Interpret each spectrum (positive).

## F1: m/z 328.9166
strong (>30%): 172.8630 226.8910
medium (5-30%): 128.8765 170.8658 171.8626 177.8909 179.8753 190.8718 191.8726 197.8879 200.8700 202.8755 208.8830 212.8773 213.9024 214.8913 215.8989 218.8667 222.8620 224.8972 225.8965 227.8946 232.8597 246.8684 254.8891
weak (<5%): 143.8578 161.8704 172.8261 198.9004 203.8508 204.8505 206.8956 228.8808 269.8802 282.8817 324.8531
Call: Reads as inorganic or metal-containing ion. Confidence 0.80. tR 826 s.

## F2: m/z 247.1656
strong (>30%): 124.0864 [C6H10N3+ (C6H9N3 lost)]
medium (5-30%): 107.0596 [C6H7N2+ (C6H12N4 lost)] 125.0887 148.0846 165.1124 [C8H13N4+ (C4H6N2 lost)]
weak (<5%): 83.0604 [C4H7N2+ (C8H12N4 lost)] 149.0865
Call: Best ion formula, uncertain: C12H19N6+. Confidence 0.74. tR 798 s.

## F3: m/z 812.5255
strong (>30%): 184.0719 207.9966
medium (5-30%): 95.0837 120.9667 146.9822 185.0757 341.3101 627.5431 [C45H71O+ (C2H4NO7P lost)] 628.5434 [C44H70NO+ (C3H5O7P lost)] 812.5302
weak (<5%): 119.0930 139.1119 146.8897 385.2875 629.4969 695.4788 809.6121
Call: Best ion formula, uncertain: C47H75NO8P+. A better scan would help confirm this. Confidence 0.80. tR 790 s.

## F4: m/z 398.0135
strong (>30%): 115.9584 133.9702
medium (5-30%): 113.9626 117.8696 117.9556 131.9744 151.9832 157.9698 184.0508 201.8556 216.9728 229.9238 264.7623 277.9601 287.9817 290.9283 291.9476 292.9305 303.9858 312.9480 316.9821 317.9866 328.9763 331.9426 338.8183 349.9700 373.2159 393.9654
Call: Reads as inorganic or metal-containing ion. A better scan would help confirm this. Confidence 0.69. tR 836 s.

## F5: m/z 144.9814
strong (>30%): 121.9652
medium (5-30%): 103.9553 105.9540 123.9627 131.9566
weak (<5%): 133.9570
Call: Reads as inorganic or metal-containing ion. Confidence 0.80. tR 795 s.

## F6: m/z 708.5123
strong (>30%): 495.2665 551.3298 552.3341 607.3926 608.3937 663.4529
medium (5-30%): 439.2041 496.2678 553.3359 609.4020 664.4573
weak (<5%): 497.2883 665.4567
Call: Precursor loses C2H7N to 663.4529. Ranked ion formulas (unconfirmed): C37H75NO9P+, score 0.17. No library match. tR 707 s.

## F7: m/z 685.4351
strong (>30%): 685.4359 [C42H63NaO4P+ (precursor)]
weak (<5%): 164.9252 471.3021 [C29H44O3P+] 496.2668 [C28H42NaO4P+•] 567.4531
Call: Likely formula C42H63O4P ([M+Na]+, ion C42H63NaO4P+). Another ion of the same compound would help confirm this. Confidence 0.87. tR 706 s.

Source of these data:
Species: Mus musculus
MS platform: maXis
Preparation in this study: Frozen tissue extracted with methanol-water (7:3), sulfadimethoxine internal standard; reverse phase C18 LC, ESI positive, maXis Impact HD QTOF.
Health: healthy
Method: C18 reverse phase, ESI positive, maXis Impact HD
Extract: methanol-water (7:3)
Background: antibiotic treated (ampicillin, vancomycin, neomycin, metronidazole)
Treatment: gavage of Tyrosocholic acid
Material: esophagus
Dataset: Antibiotic Mice All Tissue
